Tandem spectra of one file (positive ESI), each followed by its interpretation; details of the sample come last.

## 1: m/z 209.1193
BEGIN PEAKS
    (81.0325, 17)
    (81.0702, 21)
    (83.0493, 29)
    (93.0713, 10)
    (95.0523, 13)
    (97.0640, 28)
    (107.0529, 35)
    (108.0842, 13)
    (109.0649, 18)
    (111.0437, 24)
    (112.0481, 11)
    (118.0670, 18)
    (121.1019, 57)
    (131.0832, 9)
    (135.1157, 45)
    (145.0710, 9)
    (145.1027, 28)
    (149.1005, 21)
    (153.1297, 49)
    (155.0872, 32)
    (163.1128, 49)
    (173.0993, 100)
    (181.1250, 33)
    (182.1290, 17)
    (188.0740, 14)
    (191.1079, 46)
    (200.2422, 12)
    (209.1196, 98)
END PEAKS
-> Tentative composition C12H17O3+. A better scan would help confirm this. (p = 0.70). Eluted at 200 s.
Peak assignments: 81.0325 = C5H5O+; 81.0702 = C6H9+; 83.0493 = C5H7O+; 93.0713 = C7H9+; 97.0640 = C6H9O+; 109.0649 = C7H9O+; 111.0437 = C6H7O2+ (loss of C6H10O); 121.1019 = C9H13+ (loss of C3H4O3); 145.1027 = C11H13+ (loss of CH2O2 + H2O); 153.1297 = C10H17O+ (loss of C2O2); 155.0872 = C12H11+ (loss of 3 H2O); 163.1128 = C11H15O+ (loss of CH2O2); 173.0993 = C12H13O+ (loss of 2 H2O); 181.1250 = C11H17O2+ (loss of CO); 191.1079 = C12H15O2+ (loss of H2O); 209.1196 = C12H17O3+ (precursor)

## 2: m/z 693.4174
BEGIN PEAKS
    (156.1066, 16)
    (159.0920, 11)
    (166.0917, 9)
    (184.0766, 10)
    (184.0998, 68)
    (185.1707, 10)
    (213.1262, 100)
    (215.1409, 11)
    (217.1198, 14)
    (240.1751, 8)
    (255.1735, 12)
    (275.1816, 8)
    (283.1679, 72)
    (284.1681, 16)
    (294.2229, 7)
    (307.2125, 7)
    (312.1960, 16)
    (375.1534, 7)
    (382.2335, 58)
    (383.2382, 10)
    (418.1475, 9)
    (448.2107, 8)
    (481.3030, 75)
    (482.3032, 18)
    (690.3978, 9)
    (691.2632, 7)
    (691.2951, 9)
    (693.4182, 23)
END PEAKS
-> Tentative composition C34H57N6O9+. (p = 0.74). Eluted at 208 s.
Peak assignments: 159.0920 = C10H11N2+; 184.0766 = C12H10NO+; 184.0998 = C9H14NO3+; 213.1262 = C10H17N2O3+; 215.1409 = C10H19N2O3+; 240.1751 = C17H22N+; 284.1681 = C18H22NO2+; 693.4182 = C34H57N6O9+ (precursor)
Possible structures for C34H56N6O9 [M+H]+ (probability): CC(O)CC(=O)N1CCCC1C(=O)NC(C(=O)NC(C(=O)NC(C(=O)N1CCCC1C(=O)N1CCCC1C(=O)O)C(C)C)C(C)C)C(C)C (in silico) 0.18; not listed 0.82

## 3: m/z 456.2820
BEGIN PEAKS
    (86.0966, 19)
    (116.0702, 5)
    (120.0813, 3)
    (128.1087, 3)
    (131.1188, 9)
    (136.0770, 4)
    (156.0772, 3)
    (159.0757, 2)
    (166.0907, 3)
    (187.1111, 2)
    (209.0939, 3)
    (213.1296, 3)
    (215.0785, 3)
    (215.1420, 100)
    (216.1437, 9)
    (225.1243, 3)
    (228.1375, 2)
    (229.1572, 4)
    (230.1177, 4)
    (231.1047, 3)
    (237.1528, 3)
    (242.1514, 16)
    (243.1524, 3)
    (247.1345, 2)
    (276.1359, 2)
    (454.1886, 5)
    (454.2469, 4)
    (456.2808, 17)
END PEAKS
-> Likely formula C21H37N5O6 ([M+H]+, ion C21H38N5O6+). Likely class: Polypeptides. A better scan would help confirm this. (p = 0.82). Eluted at 133 s.
Peak assignments: 86.0966 = C5H12N+; 131.1188 = C6H15N2O+; 242.1514 = C11H20N3O3+; 456.2808 = C21H38N5O6+ (precursor)

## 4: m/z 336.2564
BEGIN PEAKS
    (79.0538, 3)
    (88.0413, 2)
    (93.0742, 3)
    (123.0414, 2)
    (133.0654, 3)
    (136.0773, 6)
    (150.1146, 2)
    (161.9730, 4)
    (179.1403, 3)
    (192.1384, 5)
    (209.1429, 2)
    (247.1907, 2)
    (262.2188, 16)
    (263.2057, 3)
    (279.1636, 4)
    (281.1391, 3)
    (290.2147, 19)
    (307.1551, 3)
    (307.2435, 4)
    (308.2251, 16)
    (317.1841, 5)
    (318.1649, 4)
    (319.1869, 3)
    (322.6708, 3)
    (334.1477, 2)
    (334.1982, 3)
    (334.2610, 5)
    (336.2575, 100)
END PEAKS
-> Likely formula C20H33NO3 ([M+H]+, ion C20H34NO3+). A better scan would help confirm this. (p = 0.70). Eluted at 337 s.
Peak assignments: 79.0538 = C6H7+; 88.0413 = C3H6NO2+; 133.0654 = C9H9O+; 136.0773 = C8H10NO+; 150.1146 = C6H16NO3+; 192.1384 = C12H18NO+; 262.2188 = C17H28NO+ (loss of C3H6O2); 290.2147 = C18H28NO2+ (loss of C2H6O); 308.2251 = C18H30NO3+ (loss of C2H4); 336.2575 = C20H34NO3+ (precursor)

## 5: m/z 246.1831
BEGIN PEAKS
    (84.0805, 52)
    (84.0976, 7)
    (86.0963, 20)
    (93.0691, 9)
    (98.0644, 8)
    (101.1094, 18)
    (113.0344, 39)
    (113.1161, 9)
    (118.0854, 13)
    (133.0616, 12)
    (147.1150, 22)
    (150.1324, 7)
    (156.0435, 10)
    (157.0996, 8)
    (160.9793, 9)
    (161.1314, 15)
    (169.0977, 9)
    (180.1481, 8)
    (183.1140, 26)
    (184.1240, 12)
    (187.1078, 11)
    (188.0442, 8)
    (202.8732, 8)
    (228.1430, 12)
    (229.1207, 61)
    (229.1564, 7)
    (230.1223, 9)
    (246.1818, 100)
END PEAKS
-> Tentative composition C11H24N3O3+. A better scan would help confirm this. (p = 0.60). Eluted at 27 s.
Peak assignments: 84.0805 = C5H10N+; 86.0963 = C5H12N+; 93.0691 = C7H9+; 101.1094 = C5H13N2+; 113.0344 = C4H5N2O2+; 118.0854 = C5H12NO2+; 133.0616 = C4H9N2O3+; 147.1150 = C6H15N2O2+ (loss of C5H9NO); 157.0996 = C7H13N2O2+ (loss of C4H11NO); 161.1314 = C7H17N2O2+ (loss of C4H7NO); 169.0977 = C8H13N2O2+ (loss of C3H11NO); 183.1140 = C9H15N2O2+ (loss of C2H9NO); 187.1078 = C8H15N2O3+ (loss of C3H9N); 229.1564 = C11H21N2O3+ (loss of NH3); 246.1818 = C11H24N3O3+ (precursor)
Possible structures for C11H23N3O3 [M+H]+ (probability): Valyllysine, CC(C)C(N)C(=O)NC(CCCCN)C(=O)O 0.12; Lysylvaline, CC(C)C(NC(=O)C(N)CCCCN)C(=O)O 0.05; 2-amino-6-(5-aminopentanoylamino)hexanoic acid, NCCCCC(=O)NCCCCC(N)C(=O)O 0.04; not listed 0.79

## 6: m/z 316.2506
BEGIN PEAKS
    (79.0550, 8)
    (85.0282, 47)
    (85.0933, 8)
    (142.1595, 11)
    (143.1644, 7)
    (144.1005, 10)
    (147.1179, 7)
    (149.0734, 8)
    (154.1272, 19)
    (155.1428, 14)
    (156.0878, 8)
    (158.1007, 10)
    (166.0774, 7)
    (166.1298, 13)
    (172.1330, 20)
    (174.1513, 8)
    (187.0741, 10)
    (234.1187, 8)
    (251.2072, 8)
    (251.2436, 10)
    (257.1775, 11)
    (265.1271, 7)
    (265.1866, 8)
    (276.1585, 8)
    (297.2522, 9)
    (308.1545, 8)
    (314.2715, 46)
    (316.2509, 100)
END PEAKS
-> Tentative composition C17H34NO4+. A better scan would help confirm this. Eluted at 317 s.

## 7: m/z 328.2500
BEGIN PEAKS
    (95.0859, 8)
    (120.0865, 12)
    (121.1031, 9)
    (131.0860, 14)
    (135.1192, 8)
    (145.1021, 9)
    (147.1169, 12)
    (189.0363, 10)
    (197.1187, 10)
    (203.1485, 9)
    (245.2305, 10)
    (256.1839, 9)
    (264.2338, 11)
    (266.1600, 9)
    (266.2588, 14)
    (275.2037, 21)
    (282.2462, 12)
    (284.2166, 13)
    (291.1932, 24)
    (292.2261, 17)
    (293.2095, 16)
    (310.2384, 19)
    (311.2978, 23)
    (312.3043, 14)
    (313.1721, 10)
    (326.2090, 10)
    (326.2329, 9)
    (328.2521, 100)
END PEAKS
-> Tentative composition C18H34NO4+. Eluted at 238 s.

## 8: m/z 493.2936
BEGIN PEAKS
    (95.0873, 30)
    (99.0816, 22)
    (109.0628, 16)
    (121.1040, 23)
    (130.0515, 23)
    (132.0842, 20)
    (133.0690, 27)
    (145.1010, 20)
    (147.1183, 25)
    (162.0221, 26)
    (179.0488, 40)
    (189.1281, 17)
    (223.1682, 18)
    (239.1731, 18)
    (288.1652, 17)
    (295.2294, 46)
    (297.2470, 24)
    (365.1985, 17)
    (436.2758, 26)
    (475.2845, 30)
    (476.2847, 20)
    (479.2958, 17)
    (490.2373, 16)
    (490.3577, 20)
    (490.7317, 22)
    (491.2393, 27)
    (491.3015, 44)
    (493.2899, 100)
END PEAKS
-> Tentative composition C29H42NaO5+. Another ion of the same compound would help confirm this. Eluted at 305 s.

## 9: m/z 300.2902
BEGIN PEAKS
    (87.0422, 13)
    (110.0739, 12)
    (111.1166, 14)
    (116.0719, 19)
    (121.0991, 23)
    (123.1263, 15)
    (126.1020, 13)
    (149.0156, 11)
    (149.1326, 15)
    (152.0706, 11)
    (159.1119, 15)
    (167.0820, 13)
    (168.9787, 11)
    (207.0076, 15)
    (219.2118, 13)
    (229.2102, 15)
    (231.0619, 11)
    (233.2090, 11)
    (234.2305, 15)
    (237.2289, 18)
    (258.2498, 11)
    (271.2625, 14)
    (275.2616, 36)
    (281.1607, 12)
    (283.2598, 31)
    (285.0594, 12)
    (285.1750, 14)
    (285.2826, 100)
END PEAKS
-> Tentative composition C18H38NO2+. Some main peaks are unassigned, so the spectrum may be mixed. Eluted at 79 s.

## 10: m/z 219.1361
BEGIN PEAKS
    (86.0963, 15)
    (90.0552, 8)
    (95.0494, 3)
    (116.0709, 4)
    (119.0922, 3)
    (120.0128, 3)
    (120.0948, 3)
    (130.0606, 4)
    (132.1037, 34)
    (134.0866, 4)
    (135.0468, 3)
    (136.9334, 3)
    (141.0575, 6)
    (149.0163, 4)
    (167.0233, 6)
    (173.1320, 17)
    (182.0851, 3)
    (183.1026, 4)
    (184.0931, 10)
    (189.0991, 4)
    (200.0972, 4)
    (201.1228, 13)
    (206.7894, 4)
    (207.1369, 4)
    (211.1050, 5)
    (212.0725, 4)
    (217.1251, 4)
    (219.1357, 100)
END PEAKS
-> Tentative composition C9H19N2O4+. Likely class: Carboxylic acids and derivatives. (p = 0.54). Eluted at 98 s.
Peak assignments: 86.0963 = C5H12N+; 90.0552 = C3H8NO2+; 95.0494 = C6H7O+; 116.0709 = C5H10NO2+; 132.1037 = C6H14NO2+ (loss of C3H5NO2); 201.1228 = C9H17N2O3+ (loss of H2O); 219.1357 = C9H19N2O4+ (precursor)
Possible structures for C9H18N2O4 [M+H]+ (probability): Serylleucine, CC(C)CC(NC(=O)C(N)CO)C(=O)O 0.14; CC(C)CC(NC(=O)C(O)CN)C(=O)O 0.03; not listed 0.83

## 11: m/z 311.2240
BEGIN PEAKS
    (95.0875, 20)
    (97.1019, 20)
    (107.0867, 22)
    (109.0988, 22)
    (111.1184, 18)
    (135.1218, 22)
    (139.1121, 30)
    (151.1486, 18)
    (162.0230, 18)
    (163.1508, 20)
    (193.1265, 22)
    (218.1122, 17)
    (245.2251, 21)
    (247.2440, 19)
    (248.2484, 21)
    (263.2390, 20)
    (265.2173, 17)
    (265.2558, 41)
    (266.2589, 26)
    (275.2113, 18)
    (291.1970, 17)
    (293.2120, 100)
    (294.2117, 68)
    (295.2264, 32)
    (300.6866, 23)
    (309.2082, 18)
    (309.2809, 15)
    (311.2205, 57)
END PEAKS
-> Composition C18H31O4+; not identified further. A better scan would help confirm this. Eluted at 277 s.

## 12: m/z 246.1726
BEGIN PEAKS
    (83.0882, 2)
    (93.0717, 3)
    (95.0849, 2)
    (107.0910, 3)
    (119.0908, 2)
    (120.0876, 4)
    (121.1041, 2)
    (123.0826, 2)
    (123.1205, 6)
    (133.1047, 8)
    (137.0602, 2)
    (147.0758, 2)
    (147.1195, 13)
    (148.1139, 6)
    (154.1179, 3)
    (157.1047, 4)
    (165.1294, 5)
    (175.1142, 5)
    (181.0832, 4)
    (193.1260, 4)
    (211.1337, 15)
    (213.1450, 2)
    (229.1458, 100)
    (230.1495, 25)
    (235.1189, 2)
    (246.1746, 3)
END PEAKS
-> Tentatively the lipid FA 12:2;O2 (C12H20O4, [M+NH4]+). (p = 0.68). Eluted at 256 s.
Peak assignments: 147.1195 = C11H15+ (loss of CH9NO4); 165.1294 = C11H17O+ (loss of CH7NO3); 175.1142 = C12H15O+ (loss of H9NO3); 211.1337 = C12H19O3+ (loss of H2O + NH3); 229.1458 = C12H21O4+ (loss of NH3)

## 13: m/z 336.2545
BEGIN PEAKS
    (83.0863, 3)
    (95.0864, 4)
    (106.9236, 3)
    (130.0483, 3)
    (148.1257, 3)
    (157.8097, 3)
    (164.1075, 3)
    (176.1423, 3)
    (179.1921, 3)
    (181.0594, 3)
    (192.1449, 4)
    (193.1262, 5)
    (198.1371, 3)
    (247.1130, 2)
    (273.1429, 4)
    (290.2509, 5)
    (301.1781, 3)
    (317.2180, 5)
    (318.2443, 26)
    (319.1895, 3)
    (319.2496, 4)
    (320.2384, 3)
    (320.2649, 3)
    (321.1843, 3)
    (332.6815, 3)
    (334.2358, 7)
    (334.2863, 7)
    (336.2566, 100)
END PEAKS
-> Tentative composition C20H34NO3+. Eluted at 297 s.

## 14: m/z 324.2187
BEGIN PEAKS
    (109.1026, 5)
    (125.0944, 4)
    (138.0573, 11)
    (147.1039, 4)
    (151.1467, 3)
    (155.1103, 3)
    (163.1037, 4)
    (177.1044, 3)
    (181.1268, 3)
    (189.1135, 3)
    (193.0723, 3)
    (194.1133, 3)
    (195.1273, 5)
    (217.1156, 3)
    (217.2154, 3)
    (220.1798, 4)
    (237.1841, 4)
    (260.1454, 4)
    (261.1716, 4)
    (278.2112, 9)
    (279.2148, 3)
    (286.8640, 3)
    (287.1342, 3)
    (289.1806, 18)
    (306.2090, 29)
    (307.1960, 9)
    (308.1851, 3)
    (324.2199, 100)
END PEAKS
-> Tentative composition C18H30NO4+. (p = 0.59). Eluted at 263 s.
Peak assignments: 109.1026 = C8H13+; 138.0573 = C7H8NO2+; 147.1039 = C7H15O3+; 189.1135 = C9H17O4+; 237.1841 = C15H25O2+ (loss of C3H5NO2); 278.2112 = C17H28NO2+ (loss of CH2O2); 289.1806 = C18H25O3+ (loss of H2O + NH3); 306.2090 = C18H28NO3+ (loss of H2O); 307.1960 = C18H27O4+ (loss of NH3); 308.1851 = C17H26NO4+ (loss of CH4); 324.2199 = C18H30NO4+ (precursor)

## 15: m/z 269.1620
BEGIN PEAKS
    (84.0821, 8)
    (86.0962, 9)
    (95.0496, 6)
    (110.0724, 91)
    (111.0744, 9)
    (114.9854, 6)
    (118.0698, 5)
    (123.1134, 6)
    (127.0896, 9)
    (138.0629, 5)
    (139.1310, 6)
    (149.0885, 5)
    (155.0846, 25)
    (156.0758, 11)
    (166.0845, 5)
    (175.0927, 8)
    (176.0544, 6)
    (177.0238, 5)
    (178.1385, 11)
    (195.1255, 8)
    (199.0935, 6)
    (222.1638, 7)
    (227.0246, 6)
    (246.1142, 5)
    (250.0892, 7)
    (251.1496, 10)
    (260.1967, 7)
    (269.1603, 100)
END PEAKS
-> Likely formula C12H20N4O3 ([M+H]+, ion C12H21N4O3+). Likely class: Carboxylic acids and derivatives. (p = 0.81). Eluted at 100 s.
Peak assignments: 84.0821 = C5H10N+; 86.0962 = C5H12N+; 95.0496 = C6H7O+; 110.0724 = C5H8N3+; 195.1255 = C9H15N4O+ (loss of C3H6O2); 251.1496 = C12H19N4O2+ (loss of H2O); 269.1603 = C12H21N4O3+ (precursor)

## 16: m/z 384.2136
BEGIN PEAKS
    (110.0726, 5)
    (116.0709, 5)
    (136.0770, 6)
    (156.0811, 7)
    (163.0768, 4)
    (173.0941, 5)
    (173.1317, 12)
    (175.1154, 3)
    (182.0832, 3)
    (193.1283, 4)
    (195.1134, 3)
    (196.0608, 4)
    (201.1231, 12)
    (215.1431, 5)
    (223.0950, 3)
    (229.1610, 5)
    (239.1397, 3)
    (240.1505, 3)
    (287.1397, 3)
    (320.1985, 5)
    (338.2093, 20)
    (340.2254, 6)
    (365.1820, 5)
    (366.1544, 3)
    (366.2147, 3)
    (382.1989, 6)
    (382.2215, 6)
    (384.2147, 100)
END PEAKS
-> Tentative composition C18H30N3O6+. Another ion of the same compound would help confirm this. (p = 0.63). Eluted at 131 s.
Peak assignments: 110.0726 = C5H8N3+; 116.0709 = C5H10NO2+; 136.0770 = C8H10NO+; 156.0811 = C11H10N+; 163.0768 = C10H11O2+; 173.0941 = C7H13N2O3+; 182.0832 = C9H12NO3+; 195.1134 = C10H15N2O2+; 196.0608 = C9H10NO4+; 201.1231 = C9H17N2O3+; 215.1431 = C15H19O+; 223.0950 = C7H15N2O6+; 229.1610 = C16H21O+; 239.1397 = C12H19N2O3+; 240.1505 = C15H18N3+; 287.1397 = C16H19N2O3+ (loss of C2H11NO3); 320.1985 = C17H26N3O3+ (loss of CH2O2 + H2O); 338.2093 = C17H28N3O4+ (loss of CH2O2); 340.2254 = C17H30N3O4+ (loss of CO2); 384.2147 = C18H30N3O6+ (precursor)

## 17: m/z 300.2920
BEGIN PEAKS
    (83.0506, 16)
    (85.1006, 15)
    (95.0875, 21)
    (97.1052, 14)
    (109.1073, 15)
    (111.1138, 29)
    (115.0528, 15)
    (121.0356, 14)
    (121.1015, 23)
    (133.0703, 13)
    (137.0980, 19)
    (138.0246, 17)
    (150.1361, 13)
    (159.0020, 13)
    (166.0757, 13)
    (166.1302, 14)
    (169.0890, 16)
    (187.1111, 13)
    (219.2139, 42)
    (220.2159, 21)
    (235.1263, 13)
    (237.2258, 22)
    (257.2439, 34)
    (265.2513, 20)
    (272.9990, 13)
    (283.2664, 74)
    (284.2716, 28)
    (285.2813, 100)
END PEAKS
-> Tentative composition C18H38NO2+. Eluted at 46 s.

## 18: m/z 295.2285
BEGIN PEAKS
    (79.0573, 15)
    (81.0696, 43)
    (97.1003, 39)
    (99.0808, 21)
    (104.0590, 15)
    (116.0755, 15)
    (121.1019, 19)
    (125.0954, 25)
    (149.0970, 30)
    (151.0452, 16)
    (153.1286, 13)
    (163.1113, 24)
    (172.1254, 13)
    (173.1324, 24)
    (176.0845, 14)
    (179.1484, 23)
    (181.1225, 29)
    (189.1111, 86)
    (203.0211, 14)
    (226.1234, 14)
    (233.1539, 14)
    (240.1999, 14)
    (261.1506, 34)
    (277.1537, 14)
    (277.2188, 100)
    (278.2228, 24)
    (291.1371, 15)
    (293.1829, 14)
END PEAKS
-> Tentative composition C18H31O3+. Eluted at 216 s.

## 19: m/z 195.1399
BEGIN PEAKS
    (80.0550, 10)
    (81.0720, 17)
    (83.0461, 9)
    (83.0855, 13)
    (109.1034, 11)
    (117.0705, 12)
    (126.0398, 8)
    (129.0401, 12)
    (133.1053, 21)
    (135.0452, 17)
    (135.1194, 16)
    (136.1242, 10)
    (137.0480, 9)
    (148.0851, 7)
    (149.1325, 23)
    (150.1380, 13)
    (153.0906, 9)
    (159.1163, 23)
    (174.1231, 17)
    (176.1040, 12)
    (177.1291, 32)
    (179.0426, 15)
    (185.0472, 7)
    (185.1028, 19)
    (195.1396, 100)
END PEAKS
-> Tentative composition C12H19O2+. Eluted at 294 s.

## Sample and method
Source: Mus musculus
Instrument: maXis
Preparation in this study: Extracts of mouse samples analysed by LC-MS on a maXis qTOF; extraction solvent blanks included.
This injection: genotype: Cd8a knockout; model: MUP-uPA
Project: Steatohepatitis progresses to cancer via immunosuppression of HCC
